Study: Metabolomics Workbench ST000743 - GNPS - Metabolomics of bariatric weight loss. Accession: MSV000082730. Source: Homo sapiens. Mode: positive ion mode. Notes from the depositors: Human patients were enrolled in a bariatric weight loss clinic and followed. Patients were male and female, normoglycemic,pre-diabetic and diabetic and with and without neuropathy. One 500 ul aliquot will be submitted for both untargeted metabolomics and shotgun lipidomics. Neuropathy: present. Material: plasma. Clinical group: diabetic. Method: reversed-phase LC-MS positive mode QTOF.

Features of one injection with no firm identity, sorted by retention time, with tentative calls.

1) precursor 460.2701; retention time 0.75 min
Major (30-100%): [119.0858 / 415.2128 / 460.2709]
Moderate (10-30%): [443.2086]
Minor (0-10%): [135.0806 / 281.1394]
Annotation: Ion formula probably C26H38NO6+. (p = 0.59).
Peaks: 460.2709 C26H38NO6+ precursor; 415.2128 C24H31O6+; 281.1394 C15H21O5+; 135.0806 C9H11O+; 119.0858 C9H11+

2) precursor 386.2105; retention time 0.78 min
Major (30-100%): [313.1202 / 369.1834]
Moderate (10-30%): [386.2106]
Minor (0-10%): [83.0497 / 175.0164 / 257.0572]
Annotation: Ion formula probably C19H33NO5P+. (p = 0.57).
Peaks: 386.2106 C19H33NO5P+ precursor; 369.1834 C19H30O5P+; 313.1202 C15H22O5P+; 257.0572 C11H14O5P+; 83.0497 C5H7O+

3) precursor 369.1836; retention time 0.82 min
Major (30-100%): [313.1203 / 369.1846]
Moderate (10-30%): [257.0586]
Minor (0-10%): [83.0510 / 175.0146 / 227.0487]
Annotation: Mass differences fit C4H8 to 313.1203. Tentative formulas, best first: C18H29N2O4S+ (74% of fragment height). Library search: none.

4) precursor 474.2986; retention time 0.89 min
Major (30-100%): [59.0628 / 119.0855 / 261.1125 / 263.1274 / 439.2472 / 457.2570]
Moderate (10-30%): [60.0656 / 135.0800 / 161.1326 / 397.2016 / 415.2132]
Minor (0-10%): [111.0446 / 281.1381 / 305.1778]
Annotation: Small ions: 161.1326 C12H17+, 119.0855 C9H11+, 111.0446 C6H7O2+. No confident formula. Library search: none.

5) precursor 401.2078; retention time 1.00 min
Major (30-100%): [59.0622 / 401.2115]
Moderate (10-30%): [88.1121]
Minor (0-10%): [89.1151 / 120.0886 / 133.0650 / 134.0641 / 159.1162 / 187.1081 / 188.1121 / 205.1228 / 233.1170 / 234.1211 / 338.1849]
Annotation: Small ions: 159.1162 C12H15+, 88.1121 C5H14N+. No confident formula. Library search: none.

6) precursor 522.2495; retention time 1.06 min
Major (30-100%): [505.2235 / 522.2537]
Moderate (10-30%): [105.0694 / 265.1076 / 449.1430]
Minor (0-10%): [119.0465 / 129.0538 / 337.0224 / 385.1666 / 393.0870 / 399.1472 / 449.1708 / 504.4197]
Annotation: Small ions: 105.0694 C8H9+. Tentative formulas, best first: C25H41NNaO7S+ (79% of fragment height). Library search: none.

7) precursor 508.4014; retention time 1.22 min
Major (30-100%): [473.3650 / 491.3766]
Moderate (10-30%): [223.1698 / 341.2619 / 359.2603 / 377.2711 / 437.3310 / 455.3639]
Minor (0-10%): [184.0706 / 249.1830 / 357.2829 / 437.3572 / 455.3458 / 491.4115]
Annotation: Ion formula probably C30H54NO5+.

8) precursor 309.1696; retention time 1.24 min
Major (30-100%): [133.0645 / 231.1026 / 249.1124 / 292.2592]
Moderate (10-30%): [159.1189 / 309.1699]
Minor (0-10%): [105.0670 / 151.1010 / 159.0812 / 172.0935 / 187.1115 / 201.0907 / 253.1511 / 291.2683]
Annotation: Tentative formulas, best first: C17H25O5+ (46% of fragment height). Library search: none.

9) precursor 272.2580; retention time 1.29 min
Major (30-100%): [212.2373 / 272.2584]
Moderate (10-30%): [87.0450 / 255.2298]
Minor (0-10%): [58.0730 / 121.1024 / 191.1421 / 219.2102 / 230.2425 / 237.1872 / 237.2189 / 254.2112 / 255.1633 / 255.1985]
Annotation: Ion formula probably C16H34NO2+. This scan alone may not settle the call.

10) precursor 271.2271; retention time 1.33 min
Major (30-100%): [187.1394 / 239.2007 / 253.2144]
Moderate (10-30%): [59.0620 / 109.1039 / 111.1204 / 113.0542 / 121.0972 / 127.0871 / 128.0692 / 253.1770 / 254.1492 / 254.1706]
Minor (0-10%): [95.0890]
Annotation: Mass differences fit H2O to 253.2144, CH4O to 239.2007. No confident formula. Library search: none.

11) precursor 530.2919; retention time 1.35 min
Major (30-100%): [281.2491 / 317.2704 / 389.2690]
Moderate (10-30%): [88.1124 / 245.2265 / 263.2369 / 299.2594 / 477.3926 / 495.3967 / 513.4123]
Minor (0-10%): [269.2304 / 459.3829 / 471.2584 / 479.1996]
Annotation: Mass differences fit C2H8NO4P to 389.2690. Small ions: 88.1124 C5H14N+. No confident formula. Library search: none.

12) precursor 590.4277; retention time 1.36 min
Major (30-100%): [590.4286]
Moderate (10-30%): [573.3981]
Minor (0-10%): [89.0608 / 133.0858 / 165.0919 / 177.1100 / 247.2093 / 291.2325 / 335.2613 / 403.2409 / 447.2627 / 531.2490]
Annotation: [M+NH4]+ of C31H56O9; best candidate, uncertain: CCCCCCCCCc1ccc(OCCOCCOCCOCCOCCOCCOCCOCCO)cc1. This scan alone may not settle the call. (p = 0.56).
Peaks: 590.4286 C31H60NO9+ precursor; 573.3981 C31H57O9+; 291.2325 C19H31O2+
Structure candidates for C31H56O9 [M+NH4]+, most likely first: CCCCCCCCCc1ccc(OCCOCCOCCOCCOCCOCCOCCOCCO)cc1 0.56; CCCCC(CCCC)c1ccc(OCCOCCOCCOCCOCCOCCOCCOCCO)cc1 0.03; not listed 0.41

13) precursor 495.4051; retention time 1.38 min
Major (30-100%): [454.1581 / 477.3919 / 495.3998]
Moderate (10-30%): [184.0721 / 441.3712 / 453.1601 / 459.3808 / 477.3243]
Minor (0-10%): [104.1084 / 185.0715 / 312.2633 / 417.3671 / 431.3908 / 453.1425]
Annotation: Ion formula probably C30H55O5+. This scan alone may not settle the call.

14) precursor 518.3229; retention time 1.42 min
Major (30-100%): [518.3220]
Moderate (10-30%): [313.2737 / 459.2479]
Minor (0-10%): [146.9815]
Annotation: Tentatively the lipid LPC 16:0 (C24H50NO7P, [M+Na]+). (p = 0.63).
Peaks: 518.3220 C24H50NNaO7P+ precursor; 459.2479 C21H41NaO7P+; 313.2737 C19H37O3+; 146.9815 C2H5NaO4P+

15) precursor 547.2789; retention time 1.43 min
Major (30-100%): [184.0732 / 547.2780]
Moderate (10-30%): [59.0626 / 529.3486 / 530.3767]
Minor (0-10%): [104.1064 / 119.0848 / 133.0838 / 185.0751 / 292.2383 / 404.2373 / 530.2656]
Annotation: Small ions: 119.0848 C9H11+, 104.1064 C5H14NO+. No confident formula. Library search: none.

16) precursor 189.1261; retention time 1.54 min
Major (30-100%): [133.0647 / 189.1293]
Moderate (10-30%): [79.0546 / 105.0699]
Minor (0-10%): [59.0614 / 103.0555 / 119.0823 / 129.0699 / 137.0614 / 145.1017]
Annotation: Small ions: 129.0699 C10H9+, 105.0699 C8H9+, 79.0546 C6H7+. No confident formula. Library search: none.

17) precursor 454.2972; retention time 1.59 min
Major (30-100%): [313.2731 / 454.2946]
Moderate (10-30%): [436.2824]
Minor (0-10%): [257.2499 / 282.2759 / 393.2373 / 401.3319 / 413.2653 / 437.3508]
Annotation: Tentatively the lipid LPE 16:0 (C21H44NO7P, [M+H]+). (p = 0.61).
Peaks: 454.2946 C21H45NO7P+ precursor; 436.2824 C21H43NO6P+; 393.2373 C19H38O6P+; 313.2731 C19H37O3+

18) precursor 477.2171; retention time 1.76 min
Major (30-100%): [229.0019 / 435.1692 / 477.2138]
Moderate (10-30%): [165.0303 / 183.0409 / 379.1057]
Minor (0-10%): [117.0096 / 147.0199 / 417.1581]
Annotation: Ion formula probably C22H39O7P2+. (p = 0.74).
Peaks: 477.2138 C22H39O7P2+ precursor; 435.1692 C19H33O7P2+; 417.1581 C19H31O6P2+; 379.1057 C15H25O7P2+; 229.0019 C5H11O6P2+; 165.0303 C5H10O4P+

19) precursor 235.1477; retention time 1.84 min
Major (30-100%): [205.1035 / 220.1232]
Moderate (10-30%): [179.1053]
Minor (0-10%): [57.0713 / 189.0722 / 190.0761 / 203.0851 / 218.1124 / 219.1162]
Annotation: Ion formula probably C18H19+. Possibly formed in the source. (p = 0.77).
Peaks: 220.1232 C17H16+•; 219.1162 C17H15+

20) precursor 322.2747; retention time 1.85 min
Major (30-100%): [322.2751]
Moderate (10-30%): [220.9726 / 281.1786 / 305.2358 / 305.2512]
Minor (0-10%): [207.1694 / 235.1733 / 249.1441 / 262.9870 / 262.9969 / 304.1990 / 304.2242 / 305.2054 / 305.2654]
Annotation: Ion formula probably C20H36NO2+.

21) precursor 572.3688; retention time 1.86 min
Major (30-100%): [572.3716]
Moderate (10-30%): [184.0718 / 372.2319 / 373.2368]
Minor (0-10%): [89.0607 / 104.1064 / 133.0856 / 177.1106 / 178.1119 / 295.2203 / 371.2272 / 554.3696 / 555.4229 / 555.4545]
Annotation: Ion formula probably C30H55NO7P+. This scan alone may not settle the call.

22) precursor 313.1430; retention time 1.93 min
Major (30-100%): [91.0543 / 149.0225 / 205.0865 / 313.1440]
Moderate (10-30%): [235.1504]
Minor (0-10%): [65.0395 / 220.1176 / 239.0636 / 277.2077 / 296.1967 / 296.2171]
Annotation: [M+H]+ of C19H20O4; probably Benzyl butyl phthalate, CCCCOC(=O)c1ccccc1C(=O)OCc1ccccc1 or a near isomer. Class: Benzene and substituted derivatives. (p = 0.80).
Peaks: 313.1440 C19H21O4+ precursor; 205.0865 C12H13O3+; 149.0225 C8H5O3+; 91.0543 C7H7+
Structure candidates for C19H20O4 [M+H]+, most likely first: Benzyl butyl phthalate, CCCCOC(=O)c1ccccc1C(=O)OCc1ccccc1 0.44; not listed 0.56

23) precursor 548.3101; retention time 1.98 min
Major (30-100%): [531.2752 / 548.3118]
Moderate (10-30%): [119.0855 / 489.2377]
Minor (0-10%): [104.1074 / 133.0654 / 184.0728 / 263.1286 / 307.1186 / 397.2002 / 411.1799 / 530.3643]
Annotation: Small ions: 119.0855 C9H11+, 104.1074 C5H14NO+. No confident formula. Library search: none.

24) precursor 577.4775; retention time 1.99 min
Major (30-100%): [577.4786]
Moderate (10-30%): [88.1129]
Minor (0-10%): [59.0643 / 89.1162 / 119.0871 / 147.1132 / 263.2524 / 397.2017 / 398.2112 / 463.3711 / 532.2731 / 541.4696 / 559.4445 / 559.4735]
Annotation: Small ions: 88.1129 C5H14N+. No confident formula. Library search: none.

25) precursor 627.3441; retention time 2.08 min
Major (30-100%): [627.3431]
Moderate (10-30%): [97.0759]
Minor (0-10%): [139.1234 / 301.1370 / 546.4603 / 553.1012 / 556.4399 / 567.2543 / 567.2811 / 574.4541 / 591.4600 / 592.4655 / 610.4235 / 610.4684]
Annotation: Small ions: 139.1234 C8H15N2+, 97.0759 C5H9N2+. No confident formula. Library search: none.

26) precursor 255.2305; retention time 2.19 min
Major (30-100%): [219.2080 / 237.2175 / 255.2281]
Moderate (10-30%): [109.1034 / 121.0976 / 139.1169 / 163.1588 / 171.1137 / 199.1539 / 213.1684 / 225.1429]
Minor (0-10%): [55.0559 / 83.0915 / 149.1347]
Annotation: Mass differences fit 2 H2O to 219.2080. No confident formula. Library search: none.

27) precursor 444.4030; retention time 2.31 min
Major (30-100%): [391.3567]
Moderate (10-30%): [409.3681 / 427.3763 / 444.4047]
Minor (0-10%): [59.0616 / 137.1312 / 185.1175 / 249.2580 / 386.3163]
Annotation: Likely formula C26H50O4 ([M+NH4]+, ion C26H54NO4+). Class: Fatty Acyls. (p = 0.80).
Peaks: 444.4047 C26H54NO4+ precursor; 427.3763 C26H51O4+; 409.3681 C26H49O3+; 391.3567 C26H47O2+

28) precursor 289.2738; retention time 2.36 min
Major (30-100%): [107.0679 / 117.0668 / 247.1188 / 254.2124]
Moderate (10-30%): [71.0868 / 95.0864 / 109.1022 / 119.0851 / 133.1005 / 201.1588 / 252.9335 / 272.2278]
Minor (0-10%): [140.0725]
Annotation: No confident formula. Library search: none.

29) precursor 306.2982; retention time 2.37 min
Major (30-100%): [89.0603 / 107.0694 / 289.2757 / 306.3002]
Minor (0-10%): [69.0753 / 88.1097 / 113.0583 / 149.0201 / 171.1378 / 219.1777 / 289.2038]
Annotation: Small ions: 107.0694 C4H11O3+, 89.0603 C4H9O2+. No confident formula. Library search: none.
